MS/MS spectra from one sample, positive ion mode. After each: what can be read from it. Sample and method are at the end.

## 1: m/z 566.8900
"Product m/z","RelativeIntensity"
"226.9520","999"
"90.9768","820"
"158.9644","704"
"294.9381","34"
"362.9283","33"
Likely inorganic or metal-containing ion. Confidence 0.80. tR 11.8 min.

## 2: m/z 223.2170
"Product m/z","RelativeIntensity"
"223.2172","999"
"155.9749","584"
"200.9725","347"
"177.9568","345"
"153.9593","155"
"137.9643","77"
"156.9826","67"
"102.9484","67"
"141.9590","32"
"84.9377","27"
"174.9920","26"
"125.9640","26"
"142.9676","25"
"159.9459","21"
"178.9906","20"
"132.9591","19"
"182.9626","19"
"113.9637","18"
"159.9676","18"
Best ion formula, uncertain: C14H27N2+. This scan alone may not settle the call. Much of the strong signal is not assigned to this ion. tR 11.8 min.

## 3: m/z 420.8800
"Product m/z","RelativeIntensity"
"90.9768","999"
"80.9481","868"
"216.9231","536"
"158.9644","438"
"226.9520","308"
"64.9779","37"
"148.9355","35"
Likely inorganic or metal-containing ion. Confidence 0.80. tR 11.8 min.

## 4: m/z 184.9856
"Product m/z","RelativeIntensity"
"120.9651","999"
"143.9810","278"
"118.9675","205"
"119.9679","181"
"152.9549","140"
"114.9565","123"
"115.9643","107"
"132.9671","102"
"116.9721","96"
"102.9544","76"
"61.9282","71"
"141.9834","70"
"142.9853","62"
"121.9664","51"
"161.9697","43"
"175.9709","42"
Likely inorganic or metal-containing ion. Confidence 0.80. tR 11.9 min.

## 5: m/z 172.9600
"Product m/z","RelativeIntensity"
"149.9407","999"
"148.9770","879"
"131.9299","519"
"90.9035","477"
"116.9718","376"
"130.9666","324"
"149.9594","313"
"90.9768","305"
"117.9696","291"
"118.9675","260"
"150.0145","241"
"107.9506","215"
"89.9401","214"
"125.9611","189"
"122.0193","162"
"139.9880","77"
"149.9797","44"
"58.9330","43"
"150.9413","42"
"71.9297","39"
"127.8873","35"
Likely inorganic or metal-containing ion. Confidence 0.80. tR 11.9 min.

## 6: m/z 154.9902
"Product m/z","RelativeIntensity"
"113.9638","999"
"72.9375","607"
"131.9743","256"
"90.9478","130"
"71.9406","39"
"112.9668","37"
Likely inorganic or metal-containing ion. Confidence 0.80. tR 11.9 min.

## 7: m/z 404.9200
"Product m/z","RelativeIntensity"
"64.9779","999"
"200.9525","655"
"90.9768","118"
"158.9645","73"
Likely inorganic or metal-containing ion. Confidence 0.65. tR 11.8 min.

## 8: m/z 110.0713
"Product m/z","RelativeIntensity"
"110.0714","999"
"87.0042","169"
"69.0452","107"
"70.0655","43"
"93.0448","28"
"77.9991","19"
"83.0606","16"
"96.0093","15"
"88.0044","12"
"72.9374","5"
Best ion formula, uncertain: C5H8N3+. tR 11.8 min.

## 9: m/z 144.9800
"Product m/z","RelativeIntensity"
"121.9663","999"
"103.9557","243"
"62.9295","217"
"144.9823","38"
Likely inorganic or metal-containing ion. This scan alone may not settle the call. Confidence 0.78. tR 11.8 min.

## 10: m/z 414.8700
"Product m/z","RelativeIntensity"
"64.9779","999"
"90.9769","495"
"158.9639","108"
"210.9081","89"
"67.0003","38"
Likely inorganic or metal-containing ion. Confidence 0.80. tR 11.9 min.

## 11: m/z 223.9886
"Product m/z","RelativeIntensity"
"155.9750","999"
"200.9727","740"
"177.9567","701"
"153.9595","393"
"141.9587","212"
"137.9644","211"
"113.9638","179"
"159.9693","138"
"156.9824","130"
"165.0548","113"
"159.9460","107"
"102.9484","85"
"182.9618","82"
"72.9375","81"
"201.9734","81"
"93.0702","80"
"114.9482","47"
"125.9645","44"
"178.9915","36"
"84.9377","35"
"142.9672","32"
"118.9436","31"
Likely inorganic or metal-containing ion. Confidence 0.80. tR 11.8 min.

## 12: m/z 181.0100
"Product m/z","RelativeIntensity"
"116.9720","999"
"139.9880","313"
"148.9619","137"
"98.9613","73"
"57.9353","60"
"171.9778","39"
Likely inorganic or metal-containing ion. Confidence 0.80. tR 11.9 min.

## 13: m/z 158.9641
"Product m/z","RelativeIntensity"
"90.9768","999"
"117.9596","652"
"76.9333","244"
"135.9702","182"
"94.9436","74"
Likely inorganic or metal-containing ion. Confidence 0.80. tR 11.9 min.

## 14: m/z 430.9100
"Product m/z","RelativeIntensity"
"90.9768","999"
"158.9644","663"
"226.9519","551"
Likely inorganic or metal-containing ion. Confidence 0.80. tR 11.8 min.

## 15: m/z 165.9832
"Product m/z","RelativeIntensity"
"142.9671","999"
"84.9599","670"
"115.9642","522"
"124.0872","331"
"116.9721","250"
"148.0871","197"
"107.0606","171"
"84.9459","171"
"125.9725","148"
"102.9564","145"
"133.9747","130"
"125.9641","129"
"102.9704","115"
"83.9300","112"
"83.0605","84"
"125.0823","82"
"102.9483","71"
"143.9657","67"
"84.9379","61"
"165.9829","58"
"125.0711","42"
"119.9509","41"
Likely inorganic or metal-containing ion. Confidence 0.80. tR 11.9 min.

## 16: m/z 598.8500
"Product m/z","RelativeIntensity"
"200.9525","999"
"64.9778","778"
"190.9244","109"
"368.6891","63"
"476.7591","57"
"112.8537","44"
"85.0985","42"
Likely inorganic or metal-containing ion. Confidence 0.80. tR 11.8 min.

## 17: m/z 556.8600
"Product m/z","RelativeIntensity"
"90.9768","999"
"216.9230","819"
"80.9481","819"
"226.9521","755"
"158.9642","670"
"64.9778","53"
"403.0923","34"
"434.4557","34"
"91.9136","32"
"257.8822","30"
Likely inorganic or metal-containing ion. Confidence 0.80. tR 11.8 min.

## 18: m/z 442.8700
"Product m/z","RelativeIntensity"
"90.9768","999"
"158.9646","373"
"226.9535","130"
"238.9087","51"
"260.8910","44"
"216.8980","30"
Likely inorganic or metal-containing ion. Confidence 0.80. tR 11.8 min.

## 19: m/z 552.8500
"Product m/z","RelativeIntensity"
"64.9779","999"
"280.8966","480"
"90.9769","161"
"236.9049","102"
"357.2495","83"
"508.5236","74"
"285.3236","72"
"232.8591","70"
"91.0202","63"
Likely inorganic or metal-containing ion. Confidence 0.80. tR 11.8 min.

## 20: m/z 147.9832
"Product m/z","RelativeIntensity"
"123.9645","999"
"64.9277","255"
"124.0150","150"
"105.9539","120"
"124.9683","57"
Likely inorganic or metal-containing ion. Confidence 0.80. tR 11.9 min.

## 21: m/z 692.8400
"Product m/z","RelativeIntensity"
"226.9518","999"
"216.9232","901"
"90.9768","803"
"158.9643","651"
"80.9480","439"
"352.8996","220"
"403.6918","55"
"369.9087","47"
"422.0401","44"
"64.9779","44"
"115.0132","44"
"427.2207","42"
Likely inorganic or metal-containing ion. Confidence 0.80. tR 11.8 min.

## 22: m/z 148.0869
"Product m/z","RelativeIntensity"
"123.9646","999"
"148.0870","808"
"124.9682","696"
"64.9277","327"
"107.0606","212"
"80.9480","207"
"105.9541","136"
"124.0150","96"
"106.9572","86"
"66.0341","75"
Best ion formula, uncertain: C8H10N3+. Much of the strong signal is not assigned to this ion. tR 11.8 min.

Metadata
Instrument: Q Exactive
Run type: blank
Project: ONR Primary - Rat - fecal
